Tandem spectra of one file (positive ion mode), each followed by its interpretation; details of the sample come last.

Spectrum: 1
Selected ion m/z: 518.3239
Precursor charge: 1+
- 86.0970 : 9 C5H12N+
- 95.0609 : 25
- 112.0873 : 23
- 125.0000 : 4 C2H6O4P+
- 184.0735 : 100 C5H15NO4P+
- 518.3230 : 4 C26H49NO7P+ precursor
END
Best ion formula, uncertain: C26H49NO7P+. The call may need more than this one scan. tR 16.3 min.

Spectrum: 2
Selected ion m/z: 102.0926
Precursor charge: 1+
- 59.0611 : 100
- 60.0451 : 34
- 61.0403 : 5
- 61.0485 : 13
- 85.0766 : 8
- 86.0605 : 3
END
Losses from the precursor: C3H6 to 60.0451. Fragments with one fitting formula: 60.0451 C2H6NO+, 59.0611 C2H7N2+. tR 16.4 min.

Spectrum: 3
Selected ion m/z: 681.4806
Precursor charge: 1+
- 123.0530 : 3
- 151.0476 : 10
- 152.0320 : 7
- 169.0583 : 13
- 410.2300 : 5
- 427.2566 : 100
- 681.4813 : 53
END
Formula candidates: C39H66N2NaO6+ (score 0.18, explains 71%). tR 16.1 min.

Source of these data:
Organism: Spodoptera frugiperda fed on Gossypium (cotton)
MS platform: Q Exactive
Preparation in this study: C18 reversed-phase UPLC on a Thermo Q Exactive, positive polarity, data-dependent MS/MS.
This injection: material: larval midgut content; method: C18 reversed phase UPLC, positive mode, Q Exactive
Title: Massive Cotton pos gutcontent faeces
